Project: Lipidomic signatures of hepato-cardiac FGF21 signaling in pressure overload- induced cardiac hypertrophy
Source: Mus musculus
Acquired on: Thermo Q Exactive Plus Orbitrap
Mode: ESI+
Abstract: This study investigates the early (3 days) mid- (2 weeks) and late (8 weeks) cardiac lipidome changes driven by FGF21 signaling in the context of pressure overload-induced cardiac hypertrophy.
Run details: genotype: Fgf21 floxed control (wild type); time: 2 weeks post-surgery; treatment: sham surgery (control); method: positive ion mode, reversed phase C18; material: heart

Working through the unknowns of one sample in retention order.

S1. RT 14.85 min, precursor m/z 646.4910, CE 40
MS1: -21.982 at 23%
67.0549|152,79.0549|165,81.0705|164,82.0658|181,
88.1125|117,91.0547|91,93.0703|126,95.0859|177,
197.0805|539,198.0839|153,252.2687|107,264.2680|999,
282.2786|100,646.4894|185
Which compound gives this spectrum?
Low-mass fragments fit 95.0859 C7H11+, 93.0703 C7H9+, 91.0547 C7H7+, 88.1125 C5H14N+, 82.0658 C5H8N+, 81.0705 C6H9+, 79.0549 C6H7+, 67.0549 C5H7+. Ranked ion formulas (unconfirmed): C35H68NO9+ 0.12.

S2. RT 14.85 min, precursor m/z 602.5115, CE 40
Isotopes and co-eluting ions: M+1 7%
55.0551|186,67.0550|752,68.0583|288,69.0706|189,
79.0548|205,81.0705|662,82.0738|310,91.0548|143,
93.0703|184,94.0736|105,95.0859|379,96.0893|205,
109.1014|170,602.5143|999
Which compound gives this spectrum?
Low-mass fragments fit 109.1014 C8H13+, 95.0859 C7H11+, 93.0703 C7H9+, 91.0548 C7H7+, 81.0705 C6H9+, 79.0548 C6H7+, 69.0706 C5H9+, 67.0550 C5H7+, 55.0551 C4H7+. Often a marker: 91.0548 (benzyl or tropylium); isomers are possible. Ranked ion formulas (unconfirmed): C38H68NO4+ 0.42.

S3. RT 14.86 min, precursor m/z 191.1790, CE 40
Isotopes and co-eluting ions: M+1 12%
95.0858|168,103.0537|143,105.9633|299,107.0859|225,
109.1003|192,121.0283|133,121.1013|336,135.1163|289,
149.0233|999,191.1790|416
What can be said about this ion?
Ion formula C14H23+; adduct and structure open. A better scan would help confirm this.
